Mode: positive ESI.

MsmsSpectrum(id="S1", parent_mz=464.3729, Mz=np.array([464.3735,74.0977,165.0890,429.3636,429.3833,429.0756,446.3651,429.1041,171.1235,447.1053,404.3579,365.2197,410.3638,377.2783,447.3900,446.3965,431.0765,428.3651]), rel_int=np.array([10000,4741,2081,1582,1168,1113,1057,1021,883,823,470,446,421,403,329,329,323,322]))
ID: Tentative composition C28H50NO4+. A better scan would help confirm this. tR 207 s.

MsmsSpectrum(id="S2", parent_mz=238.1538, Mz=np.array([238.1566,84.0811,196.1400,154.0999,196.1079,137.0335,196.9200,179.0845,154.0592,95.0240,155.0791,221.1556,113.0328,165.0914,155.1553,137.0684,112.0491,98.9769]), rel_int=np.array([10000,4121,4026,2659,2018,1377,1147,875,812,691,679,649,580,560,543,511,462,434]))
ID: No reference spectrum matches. No formula scored well. Neutral losses: C3H6 to 196.1079. Small ions: 95.0240 C4H3N2O+, 84.0811 C5H10N+. tR 201 s.

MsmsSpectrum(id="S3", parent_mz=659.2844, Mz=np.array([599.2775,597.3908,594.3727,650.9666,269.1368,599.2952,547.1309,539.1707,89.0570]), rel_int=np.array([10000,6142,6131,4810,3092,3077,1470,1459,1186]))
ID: Tentative composition C33H50NaO8P2+. Another ion of the same compound would help confirm this. tR 205 s.

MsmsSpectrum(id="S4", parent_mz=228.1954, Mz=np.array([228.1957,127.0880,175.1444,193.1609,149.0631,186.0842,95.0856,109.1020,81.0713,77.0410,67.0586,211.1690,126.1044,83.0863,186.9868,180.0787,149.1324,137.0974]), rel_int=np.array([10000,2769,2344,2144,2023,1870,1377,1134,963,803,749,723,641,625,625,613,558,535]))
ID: Composition C13H26NO2+; not identified further. A better scan would help confirm this. tR 198 s.

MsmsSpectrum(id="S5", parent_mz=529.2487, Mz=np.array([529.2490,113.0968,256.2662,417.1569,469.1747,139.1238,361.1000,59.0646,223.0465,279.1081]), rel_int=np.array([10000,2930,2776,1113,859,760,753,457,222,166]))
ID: Tentative composition C32H37N2O3S+. A better scan would help confirm this. tR 207 s.

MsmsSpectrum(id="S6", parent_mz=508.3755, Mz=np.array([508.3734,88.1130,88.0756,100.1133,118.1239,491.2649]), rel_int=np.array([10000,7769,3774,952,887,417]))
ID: Tentative composition C28H55KNO4+. Another ion of the same compound would help confirm this. Estimated probability 0.77. tR 199 s.
Annotated peaks: 508.3734: C28H55KNO4+ (precursor) | 88.1130: C5H14N+ | 88.0756: C4H10NO+

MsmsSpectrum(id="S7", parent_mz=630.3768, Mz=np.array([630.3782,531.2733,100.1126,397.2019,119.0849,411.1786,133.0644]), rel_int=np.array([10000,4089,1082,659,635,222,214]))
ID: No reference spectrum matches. Candidate ion formulas, none certain: C32H57NO9P+ (score 0.22, explains 93%); C39H52NO6+ (score 0.12, explains 93%). Small ions: 119.0849 C9H11+, 100.1126 C6H14N+. tR 210 s.

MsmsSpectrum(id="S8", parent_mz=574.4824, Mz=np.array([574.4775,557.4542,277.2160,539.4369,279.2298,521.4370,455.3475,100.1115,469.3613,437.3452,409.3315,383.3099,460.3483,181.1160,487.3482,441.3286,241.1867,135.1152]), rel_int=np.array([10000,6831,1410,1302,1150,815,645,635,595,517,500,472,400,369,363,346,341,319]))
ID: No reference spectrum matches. No formula scored well. Neutral losses: NH3 to 557.4542. Small ions: 100.1115 C6H14N+. tR 205 s.

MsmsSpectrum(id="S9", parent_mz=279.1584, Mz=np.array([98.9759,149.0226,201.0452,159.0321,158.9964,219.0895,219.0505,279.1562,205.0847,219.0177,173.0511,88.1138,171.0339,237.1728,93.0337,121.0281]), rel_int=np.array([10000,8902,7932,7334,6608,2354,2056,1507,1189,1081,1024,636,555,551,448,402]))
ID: Tentative composition C16H23O4+. May be an in-source fragment. Much of the strong signal is not assigned to this ion. tR 206 s.

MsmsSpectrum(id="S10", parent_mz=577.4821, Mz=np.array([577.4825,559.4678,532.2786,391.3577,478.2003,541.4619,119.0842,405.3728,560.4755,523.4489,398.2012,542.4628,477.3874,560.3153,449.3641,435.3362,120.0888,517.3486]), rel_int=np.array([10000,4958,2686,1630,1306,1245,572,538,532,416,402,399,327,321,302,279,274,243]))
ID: Tentative composition C36H65O5+. A better scan would help confirm this. Estimated probability 0.78. tR 209 s.
Annotated peaks: 577.4825: C36H65O5+ (precursor) | 560.4755: C36H64O4+• | 559.4678: C36H63O4+ loss of H2O | 541.4619: C36H61O3+ loss of 2 H2O | 523.4489: C36H59O2+ loss of 3 H2O | 449.3641: C28H49O4+ loss of C8H16O | 405.3728: C27H49O2+ loss of C9H16O3 | 391.3577: C26H47O2+ loss of C10H18O3

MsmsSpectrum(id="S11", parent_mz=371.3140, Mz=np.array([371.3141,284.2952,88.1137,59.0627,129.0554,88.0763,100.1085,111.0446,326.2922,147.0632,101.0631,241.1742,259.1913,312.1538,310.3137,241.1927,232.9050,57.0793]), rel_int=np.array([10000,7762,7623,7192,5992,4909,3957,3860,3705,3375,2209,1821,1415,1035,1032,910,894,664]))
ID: Composition C22H43O4+; not identified further. tR 201 s.

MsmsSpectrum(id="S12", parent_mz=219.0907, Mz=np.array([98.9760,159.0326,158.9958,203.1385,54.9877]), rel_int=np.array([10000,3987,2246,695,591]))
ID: Likely metal adduct ion. Estimated probability 0.71. tR 206 s.

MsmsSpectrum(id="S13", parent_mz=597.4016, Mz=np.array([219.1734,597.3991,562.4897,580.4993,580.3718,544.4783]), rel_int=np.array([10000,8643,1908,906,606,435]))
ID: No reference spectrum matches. Candidate ion formulas, none certain: C34H53N4O5+ (score 0.15, explains 57%). tR 198 s.

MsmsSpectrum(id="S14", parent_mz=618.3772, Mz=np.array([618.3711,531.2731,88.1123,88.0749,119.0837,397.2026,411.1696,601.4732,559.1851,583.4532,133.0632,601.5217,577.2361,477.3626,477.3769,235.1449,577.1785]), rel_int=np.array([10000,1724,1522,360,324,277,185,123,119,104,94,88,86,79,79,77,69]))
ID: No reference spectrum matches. No formula scored well. Small ions: 88.1123 C5H14N+, 88.0749 C4H10NO+. tR 210 s.

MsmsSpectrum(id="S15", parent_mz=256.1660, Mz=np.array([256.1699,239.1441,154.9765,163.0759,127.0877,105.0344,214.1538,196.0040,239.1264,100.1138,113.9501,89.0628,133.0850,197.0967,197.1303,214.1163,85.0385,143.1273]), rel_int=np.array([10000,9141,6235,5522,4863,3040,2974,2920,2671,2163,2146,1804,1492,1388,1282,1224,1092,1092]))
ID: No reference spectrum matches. No formula scored well. Small ions: 85.0385 C3H5N2O+. tR 203 s.

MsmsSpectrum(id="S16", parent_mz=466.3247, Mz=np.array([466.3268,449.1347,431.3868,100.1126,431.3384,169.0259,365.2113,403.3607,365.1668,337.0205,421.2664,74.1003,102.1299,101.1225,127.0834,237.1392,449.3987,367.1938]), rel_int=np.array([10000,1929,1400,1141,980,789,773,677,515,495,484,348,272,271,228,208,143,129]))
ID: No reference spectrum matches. No formula scored well. Neutral losses: C2H7N to 421.2664. Small ions: 100.1126 C6H14N+. tR 199 s.

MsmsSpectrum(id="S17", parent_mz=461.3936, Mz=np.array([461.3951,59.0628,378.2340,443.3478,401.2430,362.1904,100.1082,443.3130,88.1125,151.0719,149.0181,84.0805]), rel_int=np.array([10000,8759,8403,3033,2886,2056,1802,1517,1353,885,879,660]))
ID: Tentative composition C25H53N2O5+. Another ion of the same compound would help confirm this. tR 205 s.

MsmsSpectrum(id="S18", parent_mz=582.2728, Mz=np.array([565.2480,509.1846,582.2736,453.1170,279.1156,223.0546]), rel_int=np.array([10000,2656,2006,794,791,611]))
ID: Tentative composition C29H46NO7P2+. Estimated probability 0.59. tR 207 s.
Annotated peaks: 582.2736: C29H46NO7P2+ (precursor) | 565.2480: C29H43O7P2+ loss of NH3 | 509.1846: C25H35O7P2+ loss of C4H11N

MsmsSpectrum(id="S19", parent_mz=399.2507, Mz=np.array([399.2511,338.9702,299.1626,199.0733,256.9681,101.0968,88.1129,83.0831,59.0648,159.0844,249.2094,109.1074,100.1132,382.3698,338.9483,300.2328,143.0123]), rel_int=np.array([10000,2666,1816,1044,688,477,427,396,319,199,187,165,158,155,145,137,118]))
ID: Tentative composition C18H40O7P+. tR 206 s.

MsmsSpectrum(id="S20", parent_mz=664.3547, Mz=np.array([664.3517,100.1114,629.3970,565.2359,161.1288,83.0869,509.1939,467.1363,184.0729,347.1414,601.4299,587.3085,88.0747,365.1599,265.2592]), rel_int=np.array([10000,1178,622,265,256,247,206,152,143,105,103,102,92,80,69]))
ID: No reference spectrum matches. No formula scored well. Small ions: 100.1114 C6H14N+, 88.0747 C4H10NO+. tR 207 s.

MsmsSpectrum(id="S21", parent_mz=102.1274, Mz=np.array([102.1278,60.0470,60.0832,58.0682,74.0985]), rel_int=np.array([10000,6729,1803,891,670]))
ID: Tentative composition C6H16N+. tR 201 s.

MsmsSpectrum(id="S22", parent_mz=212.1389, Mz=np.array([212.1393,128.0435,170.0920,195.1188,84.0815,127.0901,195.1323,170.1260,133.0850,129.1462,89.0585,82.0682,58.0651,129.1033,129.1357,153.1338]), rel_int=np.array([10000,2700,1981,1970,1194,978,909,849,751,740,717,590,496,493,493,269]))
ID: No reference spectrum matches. No formula scored well. Neutral losses: C3H6 to 170.0920. Small ions: 89.0585 C4H9O2+, 84.0815 C5H10N+, 58.0651 C3H8N+. tR 198 s.

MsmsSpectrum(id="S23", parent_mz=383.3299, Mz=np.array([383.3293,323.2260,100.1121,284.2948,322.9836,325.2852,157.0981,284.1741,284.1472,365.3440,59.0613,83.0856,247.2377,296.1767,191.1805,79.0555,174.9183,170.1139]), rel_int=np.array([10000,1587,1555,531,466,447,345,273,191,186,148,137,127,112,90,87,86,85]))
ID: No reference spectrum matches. No formula scored well. Small ions: 100.1121 C6H14N+, 83.0856 C6H11+, 59.0613 C2H7N2+. tR 204 s.

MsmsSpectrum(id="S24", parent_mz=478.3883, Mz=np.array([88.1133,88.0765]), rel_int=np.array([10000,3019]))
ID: Composition C29H52NO4+; not identified further. A better scan would help confirm this. tR 209 s.

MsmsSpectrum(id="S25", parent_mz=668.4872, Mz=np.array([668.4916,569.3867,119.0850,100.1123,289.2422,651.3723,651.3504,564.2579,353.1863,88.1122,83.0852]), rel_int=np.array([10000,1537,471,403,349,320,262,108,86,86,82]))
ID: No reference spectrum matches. No formula scored well. Small ions: 119.0850 C9H11+, 100.1123 C6H14N+, 88.1122 C5H14N+, 83.0852 C6H11+. tR 207 s.

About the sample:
Sample origin: Homo sapiens
Study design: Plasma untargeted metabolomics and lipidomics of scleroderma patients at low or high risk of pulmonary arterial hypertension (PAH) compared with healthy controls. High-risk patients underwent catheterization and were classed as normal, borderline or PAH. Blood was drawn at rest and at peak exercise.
This injection: clinical group: scleroderma, high risk, normal pulmonary pressures; material: plasma; method: reversed-phase LC-MS, positive mode, QTOF; treatment: peak exercise
Project: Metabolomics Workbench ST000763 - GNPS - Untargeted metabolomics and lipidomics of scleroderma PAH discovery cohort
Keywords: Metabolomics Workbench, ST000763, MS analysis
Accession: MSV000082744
